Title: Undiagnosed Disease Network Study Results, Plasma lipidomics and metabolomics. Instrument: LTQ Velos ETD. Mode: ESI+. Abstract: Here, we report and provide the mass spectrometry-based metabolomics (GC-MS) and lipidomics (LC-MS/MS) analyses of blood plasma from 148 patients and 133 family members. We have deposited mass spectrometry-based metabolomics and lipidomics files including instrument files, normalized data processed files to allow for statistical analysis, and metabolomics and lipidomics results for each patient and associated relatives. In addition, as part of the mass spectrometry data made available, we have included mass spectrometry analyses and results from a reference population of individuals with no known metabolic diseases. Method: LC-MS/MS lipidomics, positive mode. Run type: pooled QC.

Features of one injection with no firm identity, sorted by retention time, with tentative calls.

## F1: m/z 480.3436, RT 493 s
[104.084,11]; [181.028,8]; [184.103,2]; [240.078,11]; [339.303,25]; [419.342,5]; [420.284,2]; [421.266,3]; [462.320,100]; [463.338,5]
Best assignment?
The ion is C24H51NO6P+. A better scan would help confirm this.

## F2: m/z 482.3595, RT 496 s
[104.107,100] "C5H14NO+"; [125.000,4] "C2H6O4P+"; [184.073,21] "C5H15NO4P+"; [464.350,1]; [482.360,61] "precursor"
Annotation?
Likely the lipid LPC O-16:0 (C24H52NO6P, [M+H]+).

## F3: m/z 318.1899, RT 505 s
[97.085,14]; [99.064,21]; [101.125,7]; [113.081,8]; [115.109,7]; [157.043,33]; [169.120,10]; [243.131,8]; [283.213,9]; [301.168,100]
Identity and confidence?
The ion is C15H28NO6+. A better scan would help confirm this.

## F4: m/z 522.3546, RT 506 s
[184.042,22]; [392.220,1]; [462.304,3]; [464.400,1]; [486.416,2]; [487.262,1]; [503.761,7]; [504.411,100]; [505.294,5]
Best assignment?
Ion formula probably C26H53NO7P+. A better scan would help confirm this. Much of the strong signal is not assigned to this ion.

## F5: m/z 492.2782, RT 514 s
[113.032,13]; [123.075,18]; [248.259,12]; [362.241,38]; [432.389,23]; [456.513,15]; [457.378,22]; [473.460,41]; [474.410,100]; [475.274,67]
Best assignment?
The ion is C23H42NO10+. A better scan would help confirm this.

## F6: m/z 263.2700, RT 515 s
[95.085,6] "C7H11+"; [104.992,14]; [109.101,8] "C8H13+"; [123.080,4]; [123.117,5] "C9H15+"; [132.138,100] "C7H18NO+"; [245.116,5]; [245.153,8]; [245.189,4]; [245.226,20]
Identity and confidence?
Ion formula probably C14H35N2O2+.

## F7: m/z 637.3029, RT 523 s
[147.117,1]; [184.073,1]; [239.046,1]; [295.109,1]; [337.023,7] "C11H15O8P2+"; [393.085,16] "C15H23O8P2+"; [469.116,5] "C21H27O8P2+"; [525.179,37] "C25H35O8P2+"; [581.241,100] "C29H43O8P2+ loss of C4H8"; [637.303,15] "precursor"
Identity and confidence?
Tentatively CC(C)(C)c1ccc(OP2(=O)OCC3(CO2)COP(=O)(Oc2ccc(C(C)(C)C)cc2C(C)(C)C)OC3)c(C(C)(C)C)c1 (C33H50O8P2, [M+H]+). A better scan would help confirm this.
Ranked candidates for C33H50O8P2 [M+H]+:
CC(C)(C)c1ccc(OP2(=O)OCC3(CO2)COP(=O)(Oc2ccc(C(C)(C)C)cc2C(C)(C)C)OC3)c(C(C)(C)C)c1, p=0.59
not listed, p=0.41

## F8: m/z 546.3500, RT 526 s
[104.107,2]; [146.982,59] "C2H5NaO4P+"; [341.305,35] "C21H41O3+"; [363.287,2]; [487.278,100] "C23H45NaO7P+ loss of C3H9N"; [546.353,36] "precursor"
Best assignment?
Likely the lipid LPC 18:0 (C26H54NO7P, [M+Na]+).

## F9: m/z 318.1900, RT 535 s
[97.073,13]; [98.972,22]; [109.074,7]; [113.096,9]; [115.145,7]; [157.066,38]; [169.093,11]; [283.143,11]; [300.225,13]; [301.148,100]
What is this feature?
The ion is C15H28NO6+. A better scan would help confirm this. Much of the strong signal is not assigned to this ion.

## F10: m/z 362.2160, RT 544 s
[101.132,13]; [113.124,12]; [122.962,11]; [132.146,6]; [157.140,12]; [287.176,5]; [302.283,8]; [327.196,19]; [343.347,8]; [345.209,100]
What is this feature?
The ion is C17H32NO7+. A better scan would help confirm this.

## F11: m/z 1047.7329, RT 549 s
[104.107,55] "C5H14NO+"; [105.110,3]; [184.073,95] "C5H15NO4P+"; [185.077,4]; [258.110,3]; [341.305,2]; [506.361,17]; [507.364,5]; [524.371,100]; [525.374,30]
Best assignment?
The ion is C52H109N2O14P2+.

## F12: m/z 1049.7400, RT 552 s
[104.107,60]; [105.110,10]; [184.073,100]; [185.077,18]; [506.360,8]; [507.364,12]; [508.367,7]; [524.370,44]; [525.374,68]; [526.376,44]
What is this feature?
The ion is C52H109N2O14P2+. The selected precursor is its M+2 isotope peak.

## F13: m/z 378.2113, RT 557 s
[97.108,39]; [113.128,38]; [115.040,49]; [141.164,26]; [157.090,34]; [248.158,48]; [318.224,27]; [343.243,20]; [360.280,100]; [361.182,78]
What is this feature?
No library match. No formula scored well. Low-mass fragments fit 141.164 C10H21+.

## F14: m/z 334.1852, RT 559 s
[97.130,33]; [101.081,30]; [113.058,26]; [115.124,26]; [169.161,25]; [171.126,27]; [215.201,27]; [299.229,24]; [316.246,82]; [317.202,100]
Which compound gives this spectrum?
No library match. No formula scored well. Low-mass fragments fit 101.081 C3H9N4+.

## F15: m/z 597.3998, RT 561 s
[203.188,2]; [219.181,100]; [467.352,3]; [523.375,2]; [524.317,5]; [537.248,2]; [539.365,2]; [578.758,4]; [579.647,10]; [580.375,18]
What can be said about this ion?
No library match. Ranked ion formulas (unconfirmed): C34H53N4O5+ (67% of fragment height). Assuming C34H53N4O5+: peaks explained: 580.375 C34H50N3O5+, 219.181 C9H23N4O2+. Neutral losses: NH3 to 580.375.
